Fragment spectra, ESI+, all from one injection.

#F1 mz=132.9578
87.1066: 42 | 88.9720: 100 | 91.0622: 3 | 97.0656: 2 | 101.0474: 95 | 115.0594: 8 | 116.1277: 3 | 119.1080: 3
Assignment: Reads as inorganic or metal-containing ion. This scan alone may not settle the call. Confidence 0.72. tR 554 s.

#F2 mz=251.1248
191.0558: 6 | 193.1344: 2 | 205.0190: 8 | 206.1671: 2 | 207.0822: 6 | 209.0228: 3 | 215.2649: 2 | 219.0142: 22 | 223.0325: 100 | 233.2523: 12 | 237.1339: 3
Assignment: Ion formula probably C12H20NaO4+. This ion alone may not settle the call. Much of the strong signal is not assigned to this ion. tR 554 s.

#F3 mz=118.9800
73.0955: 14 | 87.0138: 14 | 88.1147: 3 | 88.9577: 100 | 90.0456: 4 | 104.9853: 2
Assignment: Reads as inorganic or metal-containing ion. Confidence 0.80. tR 554 s.

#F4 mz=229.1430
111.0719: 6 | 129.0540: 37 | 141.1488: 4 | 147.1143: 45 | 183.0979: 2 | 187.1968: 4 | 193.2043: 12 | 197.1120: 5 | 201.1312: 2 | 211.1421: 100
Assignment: Ion formula probably C12H21O4+. This scan alone may not settle the call. Much of the strong signal is not assigned to this ion. tR 555 s.

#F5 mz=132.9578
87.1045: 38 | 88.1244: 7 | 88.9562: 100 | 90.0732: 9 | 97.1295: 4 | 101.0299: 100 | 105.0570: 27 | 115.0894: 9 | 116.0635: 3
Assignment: Reads as inorganic or metal-containing ion. This scan alone may not settle the call. Confidence 0.66. tR 555 s.

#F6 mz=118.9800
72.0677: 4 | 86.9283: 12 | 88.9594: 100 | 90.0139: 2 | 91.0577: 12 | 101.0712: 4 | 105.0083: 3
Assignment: Reads as inorganic or metal-containing ion. This scan alone may not settle the call. Confidence 0.78. tR 555 s.

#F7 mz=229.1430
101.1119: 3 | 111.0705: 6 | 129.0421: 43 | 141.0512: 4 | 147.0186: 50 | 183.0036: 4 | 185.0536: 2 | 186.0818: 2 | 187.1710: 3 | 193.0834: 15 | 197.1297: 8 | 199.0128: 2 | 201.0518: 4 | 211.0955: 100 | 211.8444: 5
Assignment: Ion formula C12H21O4+; adduct and structure open. This scan alone may not settle the call. Much of the strong signal is not assigned to this ion. tR 556 s.

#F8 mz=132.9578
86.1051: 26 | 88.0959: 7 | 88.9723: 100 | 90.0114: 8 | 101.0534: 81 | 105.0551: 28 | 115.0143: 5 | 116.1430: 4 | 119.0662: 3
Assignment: Reads as inorganic or metal-containing ion. This scan alone may not settle the call. Confidence 0.72. tR 556 s.

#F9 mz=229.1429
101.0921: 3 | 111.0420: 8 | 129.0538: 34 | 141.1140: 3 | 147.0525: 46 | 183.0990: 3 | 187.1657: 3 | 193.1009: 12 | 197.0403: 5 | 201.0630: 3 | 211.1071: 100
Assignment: Ion formula probably C12H21O4+. This scan alone may not settle the call. Much of the strong signal is not assigned to this ion. tR 557 s.

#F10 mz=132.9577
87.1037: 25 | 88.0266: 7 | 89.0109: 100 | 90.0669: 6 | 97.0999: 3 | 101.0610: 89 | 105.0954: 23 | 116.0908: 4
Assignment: Reads as inorganic or metal-containing ion. This scan alone may not settle the call. Confidence 0.67. tR 557 s.

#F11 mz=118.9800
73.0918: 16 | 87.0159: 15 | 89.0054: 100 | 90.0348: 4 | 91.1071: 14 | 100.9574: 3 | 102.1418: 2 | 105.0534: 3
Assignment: Reads as inorganic or metal-containing ion. This scan alone may not settle the call. Confidence 0.78. tR 557 s.

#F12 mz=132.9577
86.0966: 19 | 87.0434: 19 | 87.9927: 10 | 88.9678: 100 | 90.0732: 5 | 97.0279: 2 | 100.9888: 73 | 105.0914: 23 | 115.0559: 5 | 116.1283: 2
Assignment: Reads as inorganic or metal-containing ion. This scan alone may not settle the call. Confidence 0.69. tR 558 s.

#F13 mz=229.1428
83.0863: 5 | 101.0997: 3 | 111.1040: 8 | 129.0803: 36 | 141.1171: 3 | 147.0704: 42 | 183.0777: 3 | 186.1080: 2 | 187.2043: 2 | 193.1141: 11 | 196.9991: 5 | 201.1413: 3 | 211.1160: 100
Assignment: Ion formula probably C12H21O4+. This scan alone may not settle the call. Much of the strong signal is not assigned to this ion. tR 558 s.

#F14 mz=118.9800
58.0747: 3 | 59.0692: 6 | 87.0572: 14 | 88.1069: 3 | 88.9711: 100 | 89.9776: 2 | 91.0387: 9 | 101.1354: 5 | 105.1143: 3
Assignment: Reads as inorganic or metal-containing ion. This scan alone may not settle the call. Confidence 0.78. tR 558 s.

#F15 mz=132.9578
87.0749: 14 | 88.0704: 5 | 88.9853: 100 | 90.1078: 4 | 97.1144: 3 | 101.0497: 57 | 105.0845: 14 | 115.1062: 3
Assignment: Reads as inorganic or metal-containing ion. This scan alone may not settle the call. Confidence 0.69. tR 559 s.

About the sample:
Sample origin: Homo sapiens
Instrument: LTQ Orbitrap Velos (Thermo Scientific)
Study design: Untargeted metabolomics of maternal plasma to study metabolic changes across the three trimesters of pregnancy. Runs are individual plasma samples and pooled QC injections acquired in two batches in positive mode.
Material: maternal plasma
Project: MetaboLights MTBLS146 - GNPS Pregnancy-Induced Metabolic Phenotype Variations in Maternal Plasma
Keywords: Homo sapiens
